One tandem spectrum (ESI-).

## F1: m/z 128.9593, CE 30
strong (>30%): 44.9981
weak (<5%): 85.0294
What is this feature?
Probably not a sample metabolite as such: salt cluster ion, C2H2O4K-. This scan alone may not settle the call. Confidence 0.95. Elutes at 0.6 min.

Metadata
Source: Mus musculus
Instrument: Thermo Orbitrap Exploris 120
Material: ileal contents
Dose: 0 mg/kg
Strain: C57BL/6J
Extract: 80% methanol-water
Time: 8 weeks
Treatment: saline control (gavage)
Project: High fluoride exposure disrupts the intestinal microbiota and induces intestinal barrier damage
